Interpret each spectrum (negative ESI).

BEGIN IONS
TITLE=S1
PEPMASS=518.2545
152.996 100 C3H6O5P-
END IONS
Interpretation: Lipid LPS 18:3 (C24H42NO9P, [M-H]-); chains and positions are not fixed. Retention 7.0 min. Collision energy 30.

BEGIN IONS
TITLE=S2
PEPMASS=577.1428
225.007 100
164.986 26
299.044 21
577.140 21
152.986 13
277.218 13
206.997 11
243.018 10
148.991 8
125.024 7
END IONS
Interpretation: Candidate ion formulas, none certain: C24H33O12S2-, score 0.48. The spectrum may be mixed. Retention 7.0 min. Collision energy 30.

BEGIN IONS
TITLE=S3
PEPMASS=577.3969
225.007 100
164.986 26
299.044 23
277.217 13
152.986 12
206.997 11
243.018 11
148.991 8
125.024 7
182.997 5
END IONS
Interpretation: Candidate ion formulas, none certain: C24H58N4O9P-, score 0.29. The spectrum may be mixed. Retention 7.0 min. Collision energy 30.

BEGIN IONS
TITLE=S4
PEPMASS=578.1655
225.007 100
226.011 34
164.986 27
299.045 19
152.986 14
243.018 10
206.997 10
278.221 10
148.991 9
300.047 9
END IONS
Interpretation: No annotation. The spectrum may be mixed. Retention 7.1 min. Collision energy 30.

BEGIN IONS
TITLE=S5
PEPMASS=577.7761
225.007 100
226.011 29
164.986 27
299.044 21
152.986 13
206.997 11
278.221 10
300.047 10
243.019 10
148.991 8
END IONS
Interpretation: Likely multiply charged ion. Another ion of the same compound would help confirm this. The spectrum may be mixed. Retention 7.1 min. Collision energy 30.

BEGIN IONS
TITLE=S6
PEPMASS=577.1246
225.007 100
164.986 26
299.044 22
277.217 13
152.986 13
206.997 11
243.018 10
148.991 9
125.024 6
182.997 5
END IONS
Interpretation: Candidate ion formulas, none certain: C23H29O15S-, score 0.67. The first would be C23H30O15S as [M-H]-. If C23H29O15S-: fragment formulas: 299.044 C9H15O9S-, 243.018 C6H11O8S-, 225.007 C6H9O7S-, 206.997 C6H7O6S-, 182.997 C4H7O6S-, 164.986 C4H5O5S-, 152.986 C3H5O5S-, 148.991 C4H5O4S-, 125.024 C6H5O3-. The spectrum may be mixed. Retention 7.1 min. Collision energy 30.

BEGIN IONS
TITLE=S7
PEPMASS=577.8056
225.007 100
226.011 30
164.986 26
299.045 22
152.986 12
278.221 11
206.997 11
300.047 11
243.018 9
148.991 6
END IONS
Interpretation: Likely multiply charged ion. Another ion of the same compound would help confirm this. The spectrum may be mixed. Retention 7.1 min. Collision energy 30.

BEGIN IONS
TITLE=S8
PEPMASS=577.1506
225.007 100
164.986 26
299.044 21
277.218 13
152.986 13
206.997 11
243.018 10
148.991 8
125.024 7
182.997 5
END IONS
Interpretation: Candidate ion formulas, none certain: C31H29O9S-, score 0.08. The spectrum may be mixed. Retention 7.1 min. Collision energy 30.

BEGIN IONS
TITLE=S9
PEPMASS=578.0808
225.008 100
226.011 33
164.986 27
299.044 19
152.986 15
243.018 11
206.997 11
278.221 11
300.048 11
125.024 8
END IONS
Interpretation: Likely multiply charged ion. Another ion of the same compound would help confirm this. The spectrum may be mixed. Retention 7.1 min. Collision energy 30.

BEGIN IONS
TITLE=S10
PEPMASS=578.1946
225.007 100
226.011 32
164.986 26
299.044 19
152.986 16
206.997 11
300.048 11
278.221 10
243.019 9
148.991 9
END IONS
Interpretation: Likely multiply charged ion. Another ion of the same compound would help confirm this. The spectrum may be mixed. Retention 7.1 min. Collision energy 30.

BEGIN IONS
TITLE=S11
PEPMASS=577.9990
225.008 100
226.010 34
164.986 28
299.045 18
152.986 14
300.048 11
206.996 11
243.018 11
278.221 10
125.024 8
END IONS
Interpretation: Likely multiply charged ion. Another ion of the same compound would help confirm this. The spectrum may be mixed. Retention 7.1 min. Collision energy 30.

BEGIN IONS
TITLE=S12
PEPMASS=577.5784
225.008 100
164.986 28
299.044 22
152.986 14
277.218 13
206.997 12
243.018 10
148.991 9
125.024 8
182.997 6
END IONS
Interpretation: Likely multiply charged ion. Another ion of the same compound would help confirm this. The spectrum may be mixed. Retention 7.2 min. Collision energy 30.

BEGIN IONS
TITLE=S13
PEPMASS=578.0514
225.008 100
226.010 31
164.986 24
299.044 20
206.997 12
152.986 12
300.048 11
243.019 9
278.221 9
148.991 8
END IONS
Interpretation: Unknown. The spectrum may be mixed. Retention 7.2 min. Collision energy 30.

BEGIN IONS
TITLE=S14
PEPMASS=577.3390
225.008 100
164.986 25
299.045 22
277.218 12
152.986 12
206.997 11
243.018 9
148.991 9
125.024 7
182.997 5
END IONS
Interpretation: Candidate ion formulas, none certain: C29H53O9S-, score 0.20. The spectrum may be mixed. Retention 7.2 min. Collision energy 30.

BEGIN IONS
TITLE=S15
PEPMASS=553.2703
553.271 100 C25H45O11S- precursor
225.008 21 C6H9O7S-
164.986 5 C4H5O5S-
148.993 3
206.998 3 C2H7O11-
179.003 2
152.984 2
253.215 1
END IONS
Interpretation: [M-H]- of C25H46O11S; a weak lead is CCCCCCC=CCCCCCCCC(=O)OC(CO)COC1OC(CS(=O)(=O)O)C(O)C(O)C1O or something close to it. Class: Glycerolipids. Retention 7.2 min. Collision energy 30.

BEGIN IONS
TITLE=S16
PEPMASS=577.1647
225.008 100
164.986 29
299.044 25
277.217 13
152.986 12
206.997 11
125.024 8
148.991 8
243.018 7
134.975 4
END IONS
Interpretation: Candidate ion formulas, none certain: C19H34N2O16P-, score 0.26. The spectrum may be mixed. Retention 7.2 min. Collision energy 30.

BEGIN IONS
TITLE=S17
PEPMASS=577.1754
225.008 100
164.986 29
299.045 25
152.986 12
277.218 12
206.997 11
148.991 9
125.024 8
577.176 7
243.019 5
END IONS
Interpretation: Candidate ion formulas, none certain: C28H33O11S-, score 0.38. The spectrum may be mixed. Retention 7.3 min. Collision energy 30.

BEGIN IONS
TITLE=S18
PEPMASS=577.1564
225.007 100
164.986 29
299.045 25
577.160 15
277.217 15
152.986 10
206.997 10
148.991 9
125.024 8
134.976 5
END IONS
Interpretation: Candidate ion formulas, none certain: C31H29O9S-, score 0.11. The spectrum may be mixed. Retention 7.3 min. Collision energy 30.

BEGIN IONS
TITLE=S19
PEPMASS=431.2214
152.996 100 C3H6O5P-
171.006 6 C3H8O6P-
END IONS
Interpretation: Likely the lipid LPA 18:3 (C21H37O7P, [M-H]-). This scan alone may not settle the call. Retention 7.3 min. Collision energy 30.

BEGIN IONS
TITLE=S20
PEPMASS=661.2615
593.275 100
277.216 33 C18H29O2-
241.013 16
152.996 12
577.275 12
315.050 8
413.217 5
END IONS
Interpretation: Tentatively the lipid LPI 18:3 (C27H47O12P, [M-H+HCOONa]-). Another ion of the same compound would help confirm this. Retention 7.4 min. Collision energy 30.

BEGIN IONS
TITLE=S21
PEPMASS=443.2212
275.201 100 C18H27O2-
231.212 25 C17H27-
END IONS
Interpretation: Tentatively the lipid LPA 17:1 (C20H39O7P, [M+Na-2H]-). Another ion of the same compound would help confirm this. Retention 7.4 min. Collision energy 30.

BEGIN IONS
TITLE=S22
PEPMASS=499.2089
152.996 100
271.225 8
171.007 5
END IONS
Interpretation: Likely the lipid LPA 18:3 (C21H37O7P, [M-H+HCOONa]-). Another ion of the same compound would help confirm this. Retention 7.4 min. Collision energy 30.

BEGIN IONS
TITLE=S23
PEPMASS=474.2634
152.995 100 C3H6O5P-
171.006 89 C3H8O6P-
474.264 78 C23H41NO7P- precursor
400.228 27 C20H35NO5P-
END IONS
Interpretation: Ion formula probably C23H41NO7P-. Class: Glycerophospholipids. Retention 7.4 min. Collision energy 30.

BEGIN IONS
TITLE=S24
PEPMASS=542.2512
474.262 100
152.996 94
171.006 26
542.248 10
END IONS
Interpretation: C24H42NNaO9P-; most likely C23H42NO7P as [M-H+HCOONa]-. No structure assigned. Class: Glycerophospholipids. Another ion of the same compound would help confirm this. Retention 7.5 min. Collision energy 30.

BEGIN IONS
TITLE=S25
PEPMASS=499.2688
152.996 100 C3H6O5P-
271.228 24 C16H31O3-
130.943 7
END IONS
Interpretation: Ion formula probably C22H44O10P-. The spectrum may be mixed. Retention 7.5 min. Collision energy 30.

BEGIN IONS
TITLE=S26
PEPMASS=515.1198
173.045 100 C7H9O5-
191.056 57 C7H11O6-
179.036 37
349.276 36
161.023 27 C9H5O3-
135.044 26 C8H7O2-
END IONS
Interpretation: Tentatively 3,4-di-O-caffeoylquinic acid, O=C(C=Cc1ccc(O)c(O)c1)OC1CC(O)(C(=O)O)CC(O)C1OC(=O)C=Cc1ccc(O)c(O)c1 (C25H24O12, [M-H]-). Class: Organooxygen compounds. The spectrum may be mixed. Retention 7.5 min. Collision energy 30.
Chance of each structure for C25H24O12 [M-H]-: 0.68 3,4-di-O-caffeoylquinic acid, O=C(C=Cc1ccc(O)c(O)c1)OC1CC(O)(C(=O)O)CC(O)C1OC(=O)C=Cc1ccc(O)c(O)c1; 0.05 Isochlorogenic acid A, O=C(C=Cc1ccc(O)c(O)c1)OC1CC(O)(C(=O)O)CC(OC(=O)C=Cc2ccc(O)c(O)c2)C1O; 0.27 something else

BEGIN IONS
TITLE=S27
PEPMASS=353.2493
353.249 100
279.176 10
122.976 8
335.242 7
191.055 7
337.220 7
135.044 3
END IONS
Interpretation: Ion formula probably C24H33O2-. The spectrum may be mixed. Retention 7.5 min. Collision energy 30.

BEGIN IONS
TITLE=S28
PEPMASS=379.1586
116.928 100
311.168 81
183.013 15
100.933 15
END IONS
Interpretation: Ion formula probably C18H28NaO5S-. Another ion of the same compound would help confirm this. Much of the strong signal is not assigned to this ion. Retention 7.6 min. Collision energy 30.

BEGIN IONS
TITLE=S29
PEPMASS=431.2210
152.996 100 C3H6O5P-
263.203 6
END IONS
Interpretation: C21H36O7P-; most likely C21H37O7P as [M-H]-. No structure assigned. Class: Glycerophospholipids. Retention 7.7 min. Collision energy 30.

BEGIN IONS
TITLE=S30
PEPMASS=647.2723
579.285 100 C27H47O11S-
225.006 5 C4H10NaO7S-
END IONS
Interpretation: Tentatively the lipid SQMG 18:2 (C27H48O11S, [M-H+HCOONa]-). Another ion of the same compound would help confirm this. Retention 7.8 min. Collision energy 30.

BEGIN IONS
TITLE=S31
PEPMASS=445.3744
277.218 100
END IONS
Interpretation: Likely multiply charged ion. Another ion of the same compound would help confirm this. The spectrum may be mixed. Retention 7.9 min. Collision energy 30.

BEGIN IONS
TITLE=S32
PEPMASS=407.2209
152.996 100 C3H6O5P-
171.006 50 C3H8O6P-
END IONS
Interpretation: Likely the lipid LPA 16:1 (C19H37O7P, [M-H]-). Retention 7.9 min. Collision energy 30.

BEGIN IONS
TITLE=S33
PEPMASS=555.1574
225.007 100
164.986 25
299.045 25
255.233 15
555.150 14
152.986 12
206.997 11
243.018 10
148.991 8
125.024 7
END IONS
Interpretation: Candidate ion formulas, none certain: C22H35O12S2-, score 0.57. If C22H35O12S2-: main product ions: 299.045 C9H15O9S-, 255.233 C16H31O2-, 243.018 C6H11O8S-, 225.007 C6H9O7S-, 206.997 C6H7O6S-, 164.986 C4H5O5S-, 152.986 C3H5O5S-, 148.991 C4H5O4S-, 125.024 C6H5O3-. The spectrum may be mixed. Retention 7.9 min. Collision energy 30.

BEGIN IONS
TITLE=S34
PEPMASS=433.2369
152.995 100 C3H6O5P-
265.218 5 C17H29O2-
END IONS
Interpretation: Likely the lipid LPA 18:2 (C21H39O7P, [M-H]-). Retention 7.9 min. Collision energy 30.

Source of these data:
Species: Ipomoea batatas
Mass spectrometer: Shimadzu LCMS-9030
Preparation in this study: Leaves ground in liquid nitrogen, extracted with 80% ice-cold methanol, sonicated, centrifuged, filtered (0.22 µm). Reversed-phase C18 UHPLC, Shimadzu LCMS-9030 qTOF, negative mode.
Study design: Leaf metabolite profiles of four sweet potato cultivars grown in a randomized block trial in South Africa were compared by untargeted LC-MS. The aim was to find biochemical differences between cultivars.
Extract: 80% methanol
Strain: Atacama
Material: leaves
Method: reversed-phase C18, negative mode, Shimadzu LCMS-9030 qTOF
Study: Metabolomic profiles of sweet potato (Ipomoea batatas) cultivars: Insights into biochemical differences
